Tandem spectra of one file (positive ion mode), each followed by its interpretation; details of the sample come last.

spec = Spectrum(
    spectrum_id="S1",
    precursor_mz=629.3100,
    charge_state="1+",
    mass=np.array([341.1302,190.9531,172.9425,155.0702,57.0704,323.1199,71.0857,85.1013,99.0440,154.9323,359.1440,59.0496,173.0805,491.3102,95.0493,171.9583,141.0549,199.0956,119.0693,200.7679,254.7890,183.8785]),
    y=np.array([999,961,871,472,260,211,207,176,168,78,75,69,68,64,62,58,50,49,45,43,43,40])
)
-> By mass alone: 155.0702 C8H11O3+, 141.0549 C7H9O3+, 99.0440 C5H7O2+, 95.0493 C6H7O+, 85.1013 C6H13+, 71.0857 C5H11+, 59.0496 C3H7O+, 57.0704 C4H9+. No formula scored well. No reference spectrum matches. Observed at 343 s.

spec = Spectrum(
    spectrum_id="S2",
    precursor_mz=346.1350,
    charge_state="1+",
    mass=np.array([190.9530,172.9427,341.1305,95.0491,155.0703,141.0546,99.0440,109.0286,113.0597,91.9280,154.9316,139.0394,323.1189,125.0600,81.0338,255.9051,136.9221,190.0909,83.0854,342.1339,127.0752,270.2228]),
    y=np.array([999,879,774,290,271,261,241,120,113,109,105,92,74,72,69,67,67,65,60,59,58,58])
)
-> By mass alone: 141.0546 C7H9O3+, 139.0394 C7H7O3+, 127.0752 C7H11O2+, 125.0600 C7H9O2+, 113.0597 C6H9O2+, 109.0286 C6H5O2+, 99.0440 C5H7O2+, 95.0491 C6H7O+, 83.0854 C6H11+, 81.0338 C5H5O+. No formula scored well. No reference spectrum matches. Observed at 344 s.

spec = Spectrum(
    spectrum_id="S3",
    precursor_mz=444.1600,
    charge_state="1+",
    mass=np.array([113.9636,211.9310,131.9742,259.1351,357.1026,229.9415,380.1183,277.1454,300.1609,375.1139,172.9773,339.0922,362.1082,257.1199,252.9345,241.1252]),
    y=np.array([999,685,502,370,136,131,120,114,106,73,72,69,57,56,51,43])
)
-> Probably not a sample metabolite as such: iron adduct ion, FeC18H34N3O4S+. Confidence 0.55. Observed at 345 s.

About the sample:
Organism: Homo sapiens
Instrument: Q Exactive
Preparation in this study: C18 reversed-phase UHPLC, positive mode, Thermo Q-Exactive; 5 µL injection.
Study design: Human samples (likely saliva cortisol series) collected at several times of day and profiled by untargeted LC-MS as part of a SEED project. The design supports comparing collection time points within the same subject.
Method: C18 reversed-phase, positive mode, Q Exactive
Time: 16:00
Dataset: SEED - - part 1 Jan 2018
Tags: SEED, Human
